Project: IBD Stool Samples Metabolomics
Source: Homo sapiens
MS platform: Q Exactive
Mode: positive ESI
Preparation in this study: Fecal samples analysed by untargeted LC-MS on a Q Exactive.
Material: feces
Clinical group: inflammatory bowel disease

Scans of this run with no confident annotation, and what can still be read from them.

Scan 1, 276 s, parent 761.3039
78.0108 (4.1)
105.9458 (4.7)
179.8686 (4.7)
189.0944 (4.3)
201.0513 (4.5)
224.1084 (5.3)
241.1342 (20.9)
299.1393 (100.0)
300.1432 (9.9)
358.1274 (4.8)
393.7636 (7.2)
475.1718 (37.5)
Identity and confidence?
Likely formula C39H44N4O12 ([M+H]+, ion C39H45N4O12+). Likely class: Tetrapyrroles and derivatives.
Peak formulas, by exact mass: 201.0513 C7H9N2O5+ | 241.1342 C15H17N2O+ | 299.1393 C17H19N2O3+ | 475.1718 C23H27N2O9+
Ranked candidates for C39H44N4O12 [M+H]+: Bilirubin glucuronide, C=CC1=C(C)C(=Cc2[nH]c(Cc3[nH]c(C=C4NC(=O)C(C)=C4C=C)c(C)c3CCC(=O)O)c(CCC(=O)OC3OC(C(=O)O)C(O)C(O)C3O)c2C)NC1=O (0.25) | mono(glucosyluronic acid)bilirubin, C=CC1=C(C)C(=Cc2[nH]c(Cc3[nH]c(C=C4NC(=O)C(C)=C4C=C)c(C)c3CCC(=O)OC3OC(C(=O)O)C(O)C(O)C3O)c(CCC(=O)O)c2C)NC1=O (0.21) | C=CC1=C(C)C(=Cc2[nH]c(Cc3[nH]c(C=C4NC(=O)C(C)=C4C=C)c(C)c3CCC(=O)O)c(CCC(=O)OC3C(O)OC(C(=O)O)C(O)C3O)c2C)NC1=O (0.06) | not listed (0.48)

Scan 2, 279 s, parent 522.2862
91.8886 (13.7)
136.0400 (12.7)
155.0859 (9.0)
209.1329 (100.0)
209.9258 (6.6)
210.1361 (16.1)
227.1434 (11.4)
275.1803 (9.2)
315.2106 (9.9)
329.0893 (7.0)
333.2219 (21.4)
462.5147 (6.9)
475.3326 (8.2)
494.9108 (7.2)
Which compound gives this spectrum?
Low-mass fragments fit 155.0859 C12H11+. Ranked ion formulas (unconfirmed): C31H40NO6+ (58% of fragment height). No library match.

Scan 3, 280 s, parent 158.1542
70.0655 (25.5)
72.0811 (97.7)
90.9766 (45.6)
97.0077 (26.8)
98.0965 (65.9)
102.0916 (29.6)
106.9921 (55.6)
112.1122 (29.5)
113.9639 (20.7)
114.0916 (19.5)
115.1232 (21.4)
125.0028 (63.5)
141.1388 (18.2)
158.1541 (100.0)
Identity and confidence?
Tentative composition C9H20NO+.

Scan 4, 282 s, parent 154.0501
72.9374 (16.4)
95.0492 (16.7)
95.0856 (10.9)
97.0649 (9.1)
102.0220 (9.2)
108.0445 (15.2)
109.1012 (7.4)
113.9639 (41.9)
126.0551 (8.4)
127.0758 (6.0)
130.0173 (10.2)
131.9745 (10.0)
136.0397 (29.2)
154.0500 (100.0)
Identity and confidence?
Likely formula C7H7NO3 ([M+H]+, ion C7H8NO3+).

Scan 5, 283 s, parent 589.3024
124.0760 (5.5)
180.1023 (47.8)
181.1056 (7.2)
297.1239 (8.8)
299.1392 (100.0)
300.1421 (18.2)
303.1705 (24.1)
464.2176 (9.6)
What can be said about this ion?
Tentatively C=CC1=C(C)C(Cc2[nH]c(Cc3[nH]c(C=C4NC(=O)C(C)=C4CC)c(C)c3CCC(=O)O)c(CCC(=O)O)c2C)NC1=O or a related isomer (C33H40N4O6, [M+H]+). Likely class: Tetrapyrroles and derivatives.
Peak formulas, by exact mass: 124.0760 C7H10NO+ | 180.1023 C10H14NO2+ | 297.1239 C17H17N2O3+ | 299.1392 C17H19N2O3+ | 303.1705 C17H23N2O3+ | 464.2176 C26H30N3O5+

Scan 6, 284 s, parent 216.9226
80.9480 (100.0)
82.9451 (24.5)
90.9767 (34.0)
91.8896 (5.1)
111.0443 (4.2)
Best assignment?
Reads as salt cluster ion (C2O2ClF3Na3+).

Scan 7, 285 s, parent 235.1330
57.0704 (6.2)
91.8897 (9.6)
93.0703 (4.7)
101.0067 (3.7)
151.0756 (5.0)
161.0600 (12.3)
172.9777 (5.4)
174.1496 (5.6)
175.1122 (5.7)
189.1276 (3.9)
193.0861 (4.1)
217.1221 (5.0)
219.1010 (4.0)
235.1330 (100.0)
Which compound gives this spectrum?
Likely formula C14H18O3 ([M+H]+, ion C14H19O3+).
Peak formulas, by exact mass: 57.0704 C4H9+ | 93.0703 C7H9+ | 151.0756 C9H11O2+ loss of C5H8O | 161.0600 C10H9O2+ loss of C4H10O | 175.1122 C12H15O+ loss of C2H4O2 | 189.1276 C13H17O+ loss of CH2O2 | 193.0861 C11H13O3+ loss of C3H6 | 217.1221 C14H17O2+ loss of H2O | 219.1010 C13H15O3+ loss of CH4 | 235.1330 C14H19O3+ precursor
Ranked candidates for C14H18O3 [M+H]+: Stiripentol, CC(C)(C)C(O)C=Cc1ccc2c(c1)OCO2 (0.33) | not listed (0.67)

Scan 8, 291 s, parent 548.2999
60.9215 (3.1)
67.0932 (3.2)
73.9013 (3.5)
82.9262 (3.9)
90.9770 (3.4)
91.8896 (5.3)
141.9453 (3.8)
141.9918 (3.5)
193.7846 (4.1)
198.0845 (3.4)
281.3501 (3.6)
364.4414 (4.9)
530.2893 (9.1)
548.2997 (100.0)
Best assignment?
Tentative composition C31H43NNaO6+. Another ion of the same compound would help confirm this.

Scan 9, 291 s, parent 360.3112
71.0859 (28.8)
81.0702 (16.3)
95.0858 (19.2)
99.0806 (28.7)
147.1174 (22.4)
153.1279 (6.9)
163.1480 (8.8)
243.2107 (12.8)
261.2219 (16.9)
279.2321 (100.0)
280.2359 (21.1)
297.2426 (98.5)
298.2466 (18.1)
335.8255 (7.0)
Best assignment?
Likely formula C20H38O4 ([M+NH4]+, ion C20H42NO4+). Likely class: Fatty Acyls.
Peak formulas, by exact mass: 71.0859 C5H11+ | 81.0702 C6H9+ | 95.0858 C7H11+ | 99.0806 C6H11O+ | 147.1174 C11H15+ | 153.1279 C10H17O+ | 163.1480 C12H19+ | 243.2107 C18H27+ | 261.2219 C18H29O+ loss of C2H13NO3 | 279.2321 C18H31O2+ loss of C2H11NO2 | 297.2426 C18H33O3+ loss of C2H9NO

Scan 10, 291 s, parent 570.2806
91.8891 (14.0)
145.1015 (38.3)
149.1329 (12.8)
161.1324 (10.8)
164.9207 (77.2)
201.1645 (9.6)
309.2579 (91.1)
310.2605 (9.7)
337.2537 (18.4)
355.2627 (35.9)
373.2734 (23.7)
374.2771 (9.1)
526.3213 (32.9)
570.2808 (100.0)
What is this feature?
Low-mass fragments fit 161.1324 C12H17+, 149.1329 C11H17+, 145.1015 C11H13+. No formula scored well. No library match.

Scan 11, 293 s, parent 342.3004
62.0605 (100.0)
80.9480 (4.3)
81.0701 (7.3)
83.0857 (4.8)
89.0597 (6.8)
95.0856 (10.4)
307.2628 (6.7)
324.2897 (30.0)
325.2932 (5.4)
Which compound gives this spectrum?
Tentatively the lipid NAE 18:1;O (C20H39NO3, [M+H]+).
Peak formulas, by exact mass: 62.0605 C2H8NO+ | 81.0701 C6H9+ | 83.0857 C6H11+ | 95.0856 C7H11+ | 307.2628 C20H35O2+ loss of H2O + NH3 | 324.2897 C20H38NO2+ loss of H2O

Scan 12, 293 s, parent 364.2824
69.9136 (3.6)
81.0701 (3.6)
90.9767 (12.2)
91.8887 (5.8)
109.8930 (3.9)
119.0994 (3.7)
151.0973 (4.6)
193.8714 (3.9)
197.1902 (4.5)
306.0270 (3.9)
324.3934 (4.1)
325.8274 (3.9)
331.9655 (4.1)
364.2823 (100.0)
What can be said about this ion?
Ion formula C20H39NNaO3+; adduct and structure open. Another ion of the same compound would help confirm this.

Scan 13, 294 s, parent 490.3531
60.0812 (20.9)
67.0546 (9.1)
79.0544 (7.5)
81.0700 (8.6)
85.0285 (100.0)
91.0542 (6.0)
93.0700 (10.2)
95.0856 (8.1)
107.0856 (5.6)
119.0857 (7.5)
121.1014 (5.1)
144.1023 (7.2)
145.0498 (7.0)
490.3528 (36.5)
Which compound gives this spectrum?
Tentatively the lipid CAR 22:5;O (C29H47NO5, [M+H]+).
Peak formulas, by exact mass: 60.0812 C3H10N+ | 67.0546 C5H7+ | 79.0544 C6H7+ | 81.0700 C6H9+ | 85.0285 C4H5O2+ | 91.0542 C7H7+ | 93.0700 C7H9+ | 95.0856 C7H11+ | 107.0856 C8H11+ | 119.0857 C9H11+ | 121.1014 C9H13+ | 144.1023 C7H14NO2+ | 145.0498 C6H9O4+ | 490.3528 C29H48NO5+ precursor

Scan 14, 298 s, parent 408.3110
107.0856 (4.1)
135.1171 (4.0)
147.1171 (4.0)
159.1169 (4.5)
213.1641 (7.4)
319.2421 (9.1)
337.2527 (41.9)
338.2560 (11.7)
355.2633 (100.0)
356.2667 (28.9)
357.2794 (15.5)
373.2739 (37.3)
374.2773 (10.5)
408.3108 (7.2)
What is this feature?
Tentatively 7alpha-hydroxy-3-oxo-5beta-cholan-24-oate, CC(CCC(=O)O)C1CCC2C3C(O)CC4CC(=O)CCC4(C)C3CCC12C or a related isomer (C24H38O4, [M+NH4]+). Likely class: Steroids and steroid derivatives.
Peak formulas, by exact mass: 107.0856 C8H11+ | 135.1171 C10H15+ | 147.1171 C11H15+ | 159.1169 C12H15+ | 213.1641 C16H21+ | 319.2421 C24H31+ loss of H11NO4 | 337.2527 C24H33O+ loss of H9NO3 | 355.2633 C24H35O2+ loss of 2 H2O + NH3 | 373.2739 C24H37O3+ loss of H2O + NH3 | 408.3108 C24H42NO4+ precursor
Ranked candidates for C24H38O4 [M+NH4]+: 7alpha-hydroxy-3-oxo-5beta-cholan-24-oate, CC(CCC(=O)O)C1CCC2C3C(O)CC4CC(=O)CCC4(C)C3CCC12C (0.42) | 12alpha-hydroxy-3-oxo-5beta-cholan-24-oate, CC(CCC(=O)O)C1CCC2C3CCC4CC(=O)CCC4(C)C3CC(O)C12C (0.24) | 3beta-Hydroxy-11-oxo-5beta-cholan-24-oic Acid, CC(CCC(=O)O)C1CCC2C3CCC4CC(O)CCC4(C)C3C(=O)CC12C (0.06) | CC(CCC(=O)O)C1CCC2C3CC(=O)C4CC(O)CCC4(C)C3CCC12C (0.05) | not listed (0.23)

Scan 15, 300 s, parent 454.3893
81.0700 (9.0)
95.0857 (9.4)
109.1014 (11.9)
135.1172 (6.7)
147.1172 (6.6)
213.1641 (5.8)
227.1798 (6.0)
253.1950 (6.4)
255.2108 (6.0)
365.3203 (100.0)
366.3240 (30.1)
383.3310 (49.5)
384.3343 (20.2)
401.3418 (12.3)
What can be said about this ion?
Likely 5beta-cholestane-3alpha,7alpha,12alpha,26-tetrol, CC(CO)CCCC(C)C1CCC2C3C(O)CC4CC(O)CCC4(C)C3CC(O)C12C or a close isomer (C27H48O4, [M+NH4]+). Likely class: Steroids and steroid derivatives.
Peak formulas, by exact mass: 81.0700 C6H9+ | 95.0857 C7H11+ | 109.1014 C8H13+ | 135.1172 C10H15+ | 147.1172 C11H15+ | 213.1641 C16H21+ | 227.1798 C17H23+ | 365.3203 C27H41+ loss of H11NO4 | 383.3310 C27H43O+ loss of H9NO3 | 401.3418 C27H45O2+ loss of 2 H2O + NH3
Ranked candidates for C27H48O4 [M+NH4]+: Cholestane-3,7,12,25-tetrol, CC(CCCC(C)(C)O)C1CCC2C3C(O)CC4CC(O)CCC4(C)C3CC(O)C12C (0.11) | 5beta-cholestane-3alpha,7alpha,12alpha,26-tetrol, CC(CO)CCCC(C)C1CCC2C3C(O)CC4CC(O)CCC4(C)C3CC(O)C12C (0.08) | 5beta-cholestane-3alpha,7alpha,12alpha,24-tetrol, CC(C)C(O)CCC(C)C1CCC2C3C(O)CC4CC(O)CCC4(C)C3CC(O)C12C (0.05) | 5beta-Cholestane-3alpha,7alpha,12alpha,23-tetrol, CC(C)CC(O)CC(C)C1CCC2C3C(O)CC4CC(O)CCC4(C)C3CC(O)C12C (0.03) | not listed (0.73)

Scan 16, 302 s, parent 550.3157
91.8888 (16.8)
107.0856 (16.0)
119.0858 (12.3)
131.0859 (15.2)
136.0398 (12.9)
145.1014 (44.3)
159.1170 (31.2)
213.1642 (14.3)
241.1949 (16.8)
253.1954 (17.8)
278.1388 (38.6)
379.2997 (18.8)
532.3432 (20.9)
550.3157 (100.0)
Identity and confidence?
Tentative composition C31H45NNaO6+. This scan alone may not settle the call.
Peak formulas, by exact mass: 107.0856 C8H11+ | 119.0858 C9H11+ | 131.0859 C10H11+ | 136.0398 C7H6NO2+ | 145.1014 C11H13+ | 159.1170 C12H15+ | 213.1642 C16H21+ | 241.1949 C18H25+ | 253.1954 C19H25+ | 278.1388 C15H20NO4+ | 379.2997 C27H39O+ | 550.3157 C31H45NNaO6+ precursor

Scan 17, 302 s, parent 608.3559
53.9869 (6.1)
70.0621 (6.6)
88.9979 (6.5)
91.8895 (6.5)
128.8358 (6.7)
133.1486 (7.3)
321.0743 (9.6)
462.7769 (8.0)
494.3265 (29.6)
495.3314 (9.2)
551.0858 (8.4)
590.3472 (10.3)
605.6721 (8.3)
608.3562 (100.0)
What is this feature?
Tentative composition C34H51NNaO7+. Another ion of the same compound would help confirm this.

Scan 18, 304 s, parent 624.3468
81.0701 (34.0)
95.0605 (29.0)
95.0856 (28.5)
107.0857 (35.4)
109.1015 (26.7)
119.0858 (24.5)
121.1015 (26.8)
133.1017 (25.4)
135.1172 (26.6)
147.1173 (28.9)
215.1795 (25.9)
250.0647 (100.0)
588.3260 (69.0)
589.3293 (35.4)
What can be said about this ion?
Mass differences fit 2 H2O to 588.3260. Low-mass fragments fit 147.1173 C11H15+, 135.1172 C10H15+, 133.1017 C10H13+, 121.1015 C9H13+, 119.0858 C9H11+, 109.1015 C8H13+, 107.0857 C8H11+, 95.0856 C7H11+, 95.0605 C5H7N2+, 81.0701 C6H9+. Ranked ion formulas (unconfirmed): C35H50N3O5S+ (95% of fragment height). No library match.

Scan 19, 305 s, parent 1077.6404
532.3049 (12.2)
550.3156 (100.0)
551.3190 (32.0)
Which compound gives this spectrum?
Tentative composition C62H90N2NaO12+. Some main peaks are unassigned, so the spectrum may be mixed.

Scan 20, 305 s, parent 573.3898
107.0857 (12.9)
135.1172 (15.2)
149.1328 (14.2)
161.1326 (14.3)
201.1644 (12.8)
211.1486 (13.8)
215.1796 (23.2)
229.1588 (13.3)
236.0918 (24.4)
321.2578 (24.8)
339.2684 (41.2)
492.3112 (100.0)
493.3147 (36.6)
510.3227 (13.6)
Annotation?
Likely formula C33H49NO6 ([M+NH4]+, ion C33H53N2O6+). Likely class: Steroids and steroid derivatives.
Peak formulas, by exact mass: 107.0857 C8H11+ | 135.1172 C10H15+ | 149.1328 C11H17+ | 161.1326 C12H17+ | 201.1644 C15H21+ | 211.1486 C16H19+ | 215.1796 C16H23+ | 229.1588 C16H21O+ | 236.0918 C12H14NO4+ | 321.2578 C24H33+ | 339.2684 C24H35O+ | 492.3112 C31H42NO4+ loss of C2H11NO2 | 510.3227 C31H44NO5+ loss of C2H9NO

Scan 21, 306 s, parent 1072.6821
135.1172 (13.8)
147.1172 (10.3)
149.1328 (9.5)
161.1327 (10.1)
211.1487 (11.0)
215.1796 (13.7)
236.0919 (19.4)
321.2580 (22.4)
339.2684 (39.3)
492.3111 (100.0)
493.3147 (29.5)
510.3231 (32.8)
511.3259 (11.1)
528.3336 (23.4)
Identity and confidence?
Tentative composition C62H94N3O12+. Another ion of the same compound would help confirm this.
Peak formulas, by exact mass: 135.1172 C10H15+ | 147.1172 C11H15+ | 149.1328 C11H17+ | 161.1327 C12H17+ | 211.1487 C16H19+ | 215.1796 C16H23+ | 236.0919 C12H14NO4+ | 321.2580 C24H33+ | 339.2684 C24H35O+ | 492.3111 C31H42NO4+ | 510.3231 C31H44NO5+

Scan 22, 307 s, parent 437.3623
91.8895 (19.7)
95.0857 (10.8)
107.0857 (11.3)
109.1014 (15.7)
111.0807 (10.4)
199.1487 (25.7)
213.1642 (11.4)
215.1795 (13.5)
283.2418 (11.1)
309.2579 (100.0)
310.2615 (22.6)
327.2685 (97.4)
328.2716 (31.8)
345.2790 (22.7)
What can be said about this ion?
Likely formula C27H48O4 ([M+H]+, ion C27H49O4+). Some main peaks are unassigned, so the spectrum may be mixed.

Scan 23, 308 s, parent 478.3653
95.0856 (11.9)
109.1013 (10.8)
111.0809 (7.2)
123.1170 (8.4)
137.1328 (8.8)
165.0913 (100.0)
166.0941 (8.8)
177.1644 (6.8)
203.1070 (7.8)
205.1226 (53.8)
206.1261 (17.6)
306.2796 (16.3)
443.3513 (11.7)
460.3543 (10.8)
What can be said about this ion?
Mass differences fit H2O to 460.3543. Low-mass fragments fit 165.0913 C10H13O2+, 137.1328 C10H17+, 123.1170 C9H15+, 111.0809 C7H11O+, 109.1013 C8H13+, 95.0856 C7H11+. Ranked ion formulas (unconfirmed): C27H48N3O4+ (75% of fragment height). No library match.

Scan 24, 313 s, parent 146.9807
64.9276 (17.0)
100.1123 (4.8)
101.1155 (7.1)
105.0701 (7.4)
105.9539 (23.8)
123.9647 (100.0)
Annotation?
Likely inorganic or metal-containing ion.

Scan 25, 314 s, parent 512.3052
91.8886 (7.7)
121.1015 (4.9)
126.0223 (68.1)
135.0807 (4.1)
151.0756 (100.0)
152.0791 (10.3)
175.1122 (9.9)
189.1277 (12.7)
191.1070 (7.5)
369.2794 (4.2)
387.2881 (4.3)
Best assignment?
Likely formula C27H45NO6S ([M+H]+, ion C27H46NO6S+).
Peak formulas, by exact mass: 121.1015 C9H13+ | 126.0223 C2H8NO3S+ | 135.0807 C9H11O+ | 151.0756 C9H11O2+ | 175.1122 C12H15O+ | 189.1277 C13H17O+ | 191.1070 C12H15O2+ | 369.2794 C25H37O2+
Ranked candidates for C27H45NO6S [M+H]+: Cc1c(O)cc2c(c1C)OC(C)(CCCC(C)CCCC(C)CCC(=O)NCCS(=O)(=O)O)CC2 (in silico) (0.17) | not listed (0.83)

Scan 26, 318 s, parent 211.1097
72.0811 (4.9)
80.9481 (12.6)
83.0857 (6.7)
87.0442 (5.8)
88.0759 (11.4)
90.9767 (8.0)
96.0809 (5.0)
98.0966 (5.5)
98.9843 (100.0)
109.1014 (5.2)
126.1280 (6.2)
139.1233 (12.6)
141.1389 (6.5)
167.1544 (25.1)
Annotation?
Tentatively Di-n-butyl phosphate, CCCCOP(=O)(O)OCCCC or a related isomer (C8H19O4P, [M+H]+). Likely class: Organic phosphoric acids and derivatives.
Peak formulas, by exact mass: 83.0857 C6H11+ | 98.9843 H4O4P+ | 109.1014 C8H13+
Ranked candidates for C8H19O4P [M+H]+: Di-n-butyl phosphate, CCCCOP(=O)(O)OCCCC (0.40) | 2-Ethylhexyl dihydrogen phosphate, CCCCC(CC)COP(=O)(O)O (0.08) | Octyl dihydrogen phosphate, CCCCCCCCOP(=O)(O)O (0.06) | not listed (0.46)

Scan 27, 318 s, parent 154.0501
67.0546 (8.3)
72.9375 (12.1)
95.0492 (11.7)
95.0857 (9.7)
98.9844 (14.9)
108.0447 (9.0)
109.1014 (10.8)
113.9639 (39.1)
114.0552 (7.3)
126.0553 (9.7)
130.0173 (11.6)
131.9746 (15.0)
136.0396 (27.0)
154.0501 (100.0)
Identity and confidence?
Likely formula C7H7NO3 ([M+H]+, ion C7H8NO3+).

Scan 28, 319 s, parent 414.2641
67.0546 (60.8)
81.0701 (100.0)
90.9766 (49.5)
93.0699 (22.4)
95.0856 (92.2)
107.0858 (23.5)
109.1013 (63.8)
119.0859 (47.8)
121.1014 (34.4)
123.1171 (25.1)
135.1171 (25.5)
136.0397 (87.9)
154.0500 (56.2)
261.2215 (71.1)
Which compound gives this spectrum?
Likely the lipid FA 18:3 amide of 5-aminosalicylic acid (C25H35NO4, [M+H]+).
Peak formulas, by exact mass: 67.0546 C5H7+ | 81.0701 C6H9+ | 93.0699 C7H9+ | 95.0856 C7H11+ | 107.0858 C8H11+ | 109.1013 C8H13+ | 119.0859 C9H11+ | 121.1014 C9H13+ | 123.1171 C9H15+ | 135.1171 C10H15+ | 136.0397 C7H6NO2+ | 154.0500 C7H8NO3+ | 261.2215 C18H29O+

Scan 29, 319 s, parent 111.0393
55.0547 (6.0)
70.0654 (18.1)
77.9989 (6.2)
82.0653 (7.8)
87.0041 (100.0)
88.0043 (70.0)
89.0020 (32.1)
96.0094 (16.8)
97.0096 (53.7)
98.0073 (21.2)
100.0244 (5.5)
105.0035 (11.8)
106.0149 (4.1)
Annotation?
No formula scored well. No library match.
